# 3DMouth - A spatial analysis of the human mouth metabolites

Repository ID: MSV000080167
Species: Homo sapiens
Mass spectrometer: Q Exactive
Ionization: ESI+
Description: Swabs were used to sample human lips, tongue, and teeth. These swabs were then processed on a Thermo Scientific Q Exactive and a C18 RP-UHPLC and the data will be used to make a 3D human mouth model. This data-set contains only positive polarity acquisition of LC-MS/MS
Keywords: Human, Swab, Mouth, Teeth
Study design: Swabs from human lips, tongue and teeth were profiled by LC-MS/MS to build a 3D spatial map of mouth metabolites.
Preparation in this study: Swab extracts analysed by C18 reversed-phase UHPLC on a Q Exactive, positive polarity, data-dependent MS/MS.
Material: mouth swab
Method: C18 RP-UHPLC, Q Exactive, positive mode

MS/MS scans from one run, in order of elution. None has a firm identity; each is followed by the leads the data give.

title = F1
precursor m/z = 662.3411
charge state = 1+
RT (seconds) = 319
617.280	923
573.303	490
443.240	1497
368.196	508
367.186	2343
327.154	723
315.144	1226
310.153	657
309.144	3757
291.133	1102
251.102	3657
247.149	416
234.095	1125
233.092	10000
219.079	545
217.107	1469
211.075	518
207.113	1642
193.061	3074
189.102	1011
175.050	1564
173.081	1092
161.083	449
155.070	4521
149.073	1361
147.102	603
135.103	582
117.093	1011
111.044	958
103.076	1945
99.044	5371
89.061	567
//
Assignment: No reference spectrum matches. No confident formula. Fragments with one fitting formula: 117.093 C6H13O2+, 89.061 C4H9O2+.

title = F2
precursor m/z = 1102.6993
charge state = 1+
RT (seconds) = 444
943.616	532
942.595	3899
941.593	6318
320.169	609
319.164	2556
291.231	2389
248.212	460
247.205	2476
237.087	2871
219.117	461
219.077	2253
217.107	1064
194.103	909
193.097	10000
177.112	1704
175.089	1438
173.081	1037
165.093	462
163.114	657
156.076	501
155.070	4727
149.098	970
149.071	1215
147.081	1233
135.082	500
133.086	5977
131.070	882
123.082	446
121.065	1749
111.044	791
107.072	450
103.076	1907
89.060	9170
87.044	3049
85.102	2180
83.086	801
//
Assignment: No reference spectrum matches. No confident formula. Fragments with one fitting formula: 149.098 C10H13O+, 89.060 C4H9O2+, 87.044 C4H7O2+, 85.102 C6H13+, 83.086 C6H11+.

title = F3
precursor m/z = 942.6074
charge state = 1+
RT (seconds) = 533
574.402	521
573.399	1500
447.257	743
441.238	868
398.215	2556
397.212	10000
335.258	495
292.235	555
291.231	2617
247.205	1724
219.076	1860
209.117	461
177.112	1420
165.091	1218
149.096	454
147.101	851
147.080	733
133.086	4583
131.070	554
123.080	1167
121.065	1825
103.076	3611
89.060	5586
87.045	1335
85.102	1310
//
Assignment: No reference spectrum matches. No confident formula. Fragments with one fitting formula: 89.060 C4H9O2+, 87.045 C4H7O2+, 85.102 C6H13+.

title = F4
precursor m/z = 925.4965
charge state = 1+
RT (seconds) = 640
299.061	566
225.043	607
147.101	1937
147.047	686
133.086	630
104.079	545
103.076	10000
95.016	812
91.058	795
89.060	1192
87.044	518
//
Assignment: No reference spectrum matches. No confident formula. Fragments with one fitting formula: 89.060 C4H9O2+, 87.044 C4H7O2+.
